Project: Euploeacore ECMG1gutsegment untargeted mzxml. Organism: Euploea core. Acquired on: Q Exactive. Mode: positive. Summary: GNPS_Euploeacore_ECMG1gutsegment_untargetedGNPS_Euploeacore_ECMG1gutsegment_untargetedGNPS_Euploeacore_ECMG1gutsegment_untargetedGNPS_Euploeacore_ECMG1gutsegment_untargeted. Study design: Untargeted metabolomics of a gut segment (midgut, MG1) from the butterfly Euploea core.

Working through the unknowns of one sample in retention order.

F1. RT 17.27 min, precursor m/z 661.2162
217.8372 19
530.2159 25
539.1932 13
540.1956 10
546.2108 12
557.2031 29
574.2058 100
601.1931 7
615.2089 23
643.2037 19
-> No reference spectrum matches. Ranked ion formulas (unconfirmed): C32H37O15+ (83% of fragment height). If right, neutral C32H36O15, [M+H]+. Under C32H37O15+: assigned ions: 643.2037 C32H35O14+, 615.2089 C31H35O13+, 601.1931 C30H33O13+, 557.2031 C29H33O11+, 539.1932 C29H31O10+. Neutral losses: H2O to 643.2037, CH2O2 to 615.2089.

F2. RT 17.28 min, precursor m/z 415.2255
95.0860 9 C7H11+
119.0857 23 C9H11+
121.1014 11 C9H13+
135.1168 13 C10H15+
149.1325 15 C11H17+
155.0103 50 C3H8O5P+
163.1480 11 C12H19+
243.2107 25 C18H27+
261.2212 100 C18H29O+
415.2239 12 C21H36O6P+ precursor
-> Ion formula probably C21H36O6P+. May be an in-source fragment.

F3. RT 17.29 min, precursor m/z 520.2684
88.0398 48 C3H6NO2+
104.1073 51 C5H14NO+
105.1105 12
106.0501 24 C3H8NO3+
155.0103 13 C3H8O5P+
184.0733 76 C5H15NO4P+
185.0766 30
186.0773 18
261.2212 21 C18H29O+
335.2578 100 C21H35O3+
-> A weak lead: LPS 18:3, C24H42NO9P, [M+H]+.

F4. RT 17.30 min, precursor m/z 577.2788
95.0859 20 C7H11+
121.1013 15 C9H13+
135.1168 16 C10H15+
149.1325 17 C11H17+
155.0103 100 C3H8O5P+
215.0585 33
215.0681 18 C6H16O6P+
243.2107 21 C18H27+
261.2212 65 C18H29O+
335.2576 56 C21H35O3+
-> Ion formula probably C27H46O11P+.

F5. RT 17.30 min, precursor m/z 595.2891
81.0705 8 C6H9+
95.0859 9 C7H11+
109.1015 9 C8H13+
121.1014 13 C9H13+
155.0103 20 C3H8O5P+
215.2220 34
215.2282 21
261.0370 9 C6H14O9P+
261.2211 18 C18H29O+
335.2578 100 C21H35O3+
-> Probably LPI 18:3, C27H47O12P, as [M+H]+.

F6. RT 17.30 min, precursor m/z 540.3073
86.0969 13 C5H12N+
104.1073 87 C5H14NO+
146.9817 23 C2H5NaO4P+
304.3642 1
335.2577 8
357.2397 2
407.3776 1
437.2057 2
481.2322 100 C23H39NaO7P+ (loss of C3H9N)
540.3058 9 C26H48NNaO7P+ precursor
-> Ion C26H48NNaO7P+, likely [M+Na]+ of C26H48NO7P; structure open. Likely class: Glycerophospholipids.

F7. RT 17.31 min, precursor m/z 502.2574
86.0969 11 C5H12N+
88.0398 100 C3H6NO2+
155.0103 19 C3H8O5P+
216.8239 33
243.2108 9 C18H27+
261.2210 21 C18H29O+
339.2794 7
339.2898 6 C21H39O3+
405.6597 9
443.2164 8
-> Ion formula probably C24H41NO8P+. Another ion of the same compound would help confirm this.

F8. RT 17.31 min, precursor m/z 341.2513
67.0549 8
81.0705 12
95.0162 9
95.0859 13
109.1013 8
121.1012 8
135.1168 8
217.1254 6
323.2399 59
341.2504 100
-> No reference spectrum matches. Ranked ion formulas (unconfirmed): C20H37O2S+ (100% of fragment height). Under C20H37O2S+: peaks explained: 323.2399 C20H35OS+, 217.1254 C11H21O2S+, 135.1168 C10H15+, 121.1012 C9H13+, 109.1013 C8H13+, 95.0859 C7H11+, 95.0162 C2H7O2S+, 81.0705 C6H9+, 67.0549 C5H7+. Neutral losses: H2O to 323.2399.

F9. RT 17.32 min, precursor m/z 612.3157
100.0500 6
101.1260 6
104.1072 24
203.0681 6 C5H16O6P+
215.0488 100
215.0551 14 C9H11O6+
326.7841 6
335.2580 37 C21H35O3+
405.3221 6 C22H45O6+
405.3974 5
-> Ion formula probably C27H51NO12P+. This scan alone may not settle the call.

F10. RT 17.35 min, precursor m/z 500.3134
86.0970 28 C5H12N+
120.9663 6
125.0000 4 C2H6O4P+
163.0154 6 C5H8O4P+
164.0082 10
181.0259 3 C5H10O5P+
337.2735 13 C21H37O3+
441.2397 16 C23H38O6P+ (loss of C3H9N)
457.2322 10
500.3131 100 C26H47NO6P+ precursor
-> A weak lead: LPC 18:3, C26H48NO7P, [M+H-H2O]+.

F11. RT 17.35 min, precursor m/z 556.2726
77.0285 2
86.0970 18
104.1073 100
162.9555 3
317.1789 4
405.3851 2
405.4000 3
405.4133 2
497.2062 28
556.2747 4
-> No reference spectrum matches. Ranked ion formulas (unconfirmed): C34H39ClN3O2+ (44% of fragment height). By mass alone: 104.1073 C5H14NO+, 86.0970 C5H12N+.

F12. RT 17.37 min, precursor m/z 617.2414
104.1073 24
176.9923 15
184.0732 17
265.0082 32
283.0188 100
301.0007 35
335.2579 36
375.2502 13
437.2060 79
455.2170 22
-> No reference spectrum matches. No formula scored well. By mass alone: 104.1073 C5H14NO+.

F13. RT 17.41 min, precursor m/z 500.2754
86.0970 100 C5H12N+
120.9662 10
125.0000 11
163.0154 23
164.0081 15 C2H8NNaO4P+
181.0258 9
184.0733 9
337.2735 14
441.2397 52
457.2328 19 C21H39NaO7P+ (loss of C2H5N)
-> Probably LPE 18:2, C23H44NO7P, as [M+Na]+. This scan alone may not settle the call.

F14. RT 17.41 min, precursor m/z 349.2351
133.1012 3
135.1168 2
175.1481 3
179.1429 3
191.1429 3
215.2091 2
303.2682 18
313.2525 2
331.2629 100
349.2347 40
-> Ion formula probably C19H34NaO4+. Some main peaks are unassigned, so the spectrum may be mixed.

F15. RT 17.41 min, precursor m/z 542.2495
104.1073 77 C5H14NO+
105.1107 22
146.9817 14 C2H5NaO4P+
207.9979 14 C3H8NNaO6P+
216.9680 12
335.2579 11 C21H35O3+
437.2059 12 C21H35NaO6P+
455.2166 31 C21H37NaO7P+ (loss of C3H5NO2)
482.2355 22
483.2382 100
-> A weak lead: LPS 18:3, C24H42NO9P, [M+Na]+. Another ion of the same compound would help confirm this.

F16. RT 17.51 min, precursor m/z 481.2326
146.9817 36 C2H5NaO4P+
176.9921 2 C3H7NaO5P+
184.0733 3
335.2578 10
340.2824 3
340.2928 7
357.2398 4 C21H34NaO3+
411.8487 2
437.2057 3 C21H35NaO6P+ (loss of C2H4O)
481.2323 100 C23H39NaO7P+ precursor
-> Ion C23H39NaO7P+, likely [M+Na]+ of C23H39O7P; structure open.
Structure candidates for C23H39O7P [M+Na]+, most likely first: CCC=CCC=CCC=CCCCCCCCC(=O)OCC(O)COP1(=O)OCCO1 (in silico) (14%); something else (86%)

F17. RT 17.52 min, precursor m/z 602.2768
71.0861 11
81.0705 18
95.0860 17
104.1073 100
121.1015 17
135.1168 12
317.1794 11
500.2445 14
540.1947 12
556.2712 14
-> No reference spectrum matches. Ranked ion formulas (unconfirmed): C35H40NO8+ (84% of fragment height). Neutral losses: CH2O2 to 556.2712. By mass alone: 135.1168 C10H15+, 121.1015 C9H13+, 104.1073 C5H14NO+, 95.0860 C7H11+, 81.0705 C6H9+, 71.0861 C5H11+.

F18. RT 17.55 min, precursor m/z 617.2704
104.1074 24
176.9922 16 C3H7NaO5P+
265.0081 42 C6H11NaO8P+
283.0190 100 C6H13NaO9P+
301.0007 30
335.2581 43 C21H35O3+
375.2504 18 C21H36NaO4+
437.2061 90 C21H35NaO6P+
455.2164 18 C21H37NaO7P+
617.2698 98 C27H47NaO12P+ precursor
-> Probably LPI 18:3, C27H47O12P, as [M+Na]+.

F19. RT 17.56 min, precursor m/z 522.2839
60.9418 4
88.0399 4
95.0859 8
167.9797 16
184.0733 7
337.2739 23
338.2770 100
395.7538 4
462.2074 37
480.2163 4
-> Ion formula probably C24H45NO9P+.

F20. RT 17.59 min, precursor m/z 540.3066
86.0969 9 C5H12N+
104.1074 75 C5H14NO+
146.9817 20 C2H5NaO4P+
215.2033 5
215.2115 25
215.2188 4
215.2249 3
335.2578 6
481.2323 100 C23H39NaO7P+ (loss of C3H9N)
540.3060 10 C26H48NNaO7P+ precursor
-> Ion C26H48NNaO7P+, likely [M+Na]+ of C26H48NO7P; structure open. Likely class: Glycerophospholipids.

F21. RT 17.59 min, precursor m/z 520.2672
88.0398 18 C3H6NO2+
104.1073 68 C5H14NO+
105.1106 21
106.0502 12 C3H8NO3+
184.0733 100 C5H15NO4P+
185.0766 36
186.0773 23
261.2214 10 C18H29O+
335.2579 49 C21H35O3+
502.3188 11
-> A weak lead: LPS 18:3, C24H42NO9P, [M+H]+.

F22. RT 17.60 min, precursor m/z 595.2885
93.0703 9 C7H9+
95.0859 12 C7H11+
109.1015 9 C8H13+
121.1015 7 C9H13+
155.0104 24 C3H8O5P+
215.0669 55
243.2108 8 C18H27+
261.2212 15 C18H29O+
317.2477 7 C21H33O2+
335.2580 100 C21H35O3+
-> Probably LPI 18:3, C27H47O12P, as [M+H]+.

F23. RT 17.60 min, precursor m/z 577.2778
81.0705 21 C6H9+
95.0859 25 C7H11+
135.1170 16 C10H15+
149.1325 18 C11H17+
155.0103 100 C3H8O5P+
217.2300 40
243.2107 24 C18H27+
261.2213 65 C18H29O+
317.0632 14 C9H18O10P+
335.2580 64 C21H35O3+
-> Ion formula probably C27H46O11P+.

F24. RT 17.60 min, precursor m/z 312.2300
98.9846 100 H4O4P+
140.0107 4
155.0467 70 C4H12O4P+
161.0566 4
196.0733 3
211.1093 41 C8H20O4P+
215.9566 8
267.1719 18 C12H28O4P+ (loss of C2H7N)
271.9827 13
280.2634 8
-> Ion formula probably C14H35NO4P+. Likely class: Organic phosphoric acids and derivatives.
Structure candidates for C14H31O4P [M+NH4]+, most likely first: dibutyl hexyl phosphate, CCCCCCOP(=O)(OCCCC)OCCCC (11%); butyl ethyl octyl phosphate, CCCCCCCCOP(=O)(OCC)OCCCC (4%); something else (85%)

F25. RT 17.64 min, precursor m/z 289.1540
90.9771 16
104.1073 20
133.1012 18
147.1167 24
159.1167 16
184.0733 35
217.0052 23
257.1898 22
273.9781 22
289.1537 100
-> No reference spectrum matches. No formula scored well. By mass alone: 159.1167 C12H15+, 147.1167 C11H15+, 133.1012 C10H13+, 104.1073 C5H14NO+.

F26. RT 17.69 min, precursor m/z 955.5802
155.0101 4 C3H8O5P+
263.2367 7 C18H31O+
306.2789 7 C20H36NO+
337.2735 100 C21H37O3+
405.6554 8
405.6728 3
417.2385 4
460.2808 11
478.2922 15 C23H45NO7P+
535.5272 3
-> Ion formula probably C46H89N2O14P2+. Likely class: Glycerophospholipids.

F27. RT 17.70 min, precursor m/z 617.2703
89.0601 28 C4H9O2+
133.0859 33 C6H13O3+
176.9922 13 C3H7NaO5P+
265.0081 25 C6H11NaO8P+
283.0189 100 C6H13NaO9P+
301.0009 20
335.2579 43 C21H35O3+
437.2060 72 C21H35NaO6P+
455.2163 18 C21H37NaO7P+
617.2698 60 C27H47NaO12P+ precursor
-> Probably LPI 18:3, C27H47O12P, as [M+Na]+.

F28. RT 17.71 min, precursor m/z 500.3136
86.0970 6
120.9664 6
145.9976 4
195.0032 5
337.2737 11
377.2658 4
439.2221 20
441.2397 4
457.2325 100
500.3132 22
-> Ion formula C26H47NO6P+; adduct and structure open. Another ion of the same compound would help confirm this. Some main peaks are unassigned, so the spectrum may be mixed.

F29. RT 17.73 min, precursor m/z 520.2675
88.0398 35 C3H6NO2+
104.1073 67 C5H14NO+
105.1107 19
106.0501 25 C3H8NO3+
184.0732 88 C5H15NO4P+
185.0765 31
186.0772 21
261.2210 15 C18H29O+
335.2578 100 C21H35O3+
502.3184 11
-> A weak lead: LPS 18:3, C24H42NO9P, [M+H]+.

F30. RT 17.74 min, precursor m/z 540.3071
86.0970 13 C5H12N+
104.1073 74 C5H14NO+
146.9817 19 C2H5NaO4P+
335.2578 6
357.2398 2
407.1805 1
407.2516 2
407.2696 2
481.2322 100 C23H39NaO7P+ (loss of C3H9N)
540.3057 10 C26H48NNaO7P+ precursor
-> Ion C26H48NNaO7P+, likely [M+Na]+ of C26H48NO7P; structure open. Likely class: Glycerophospholipids.
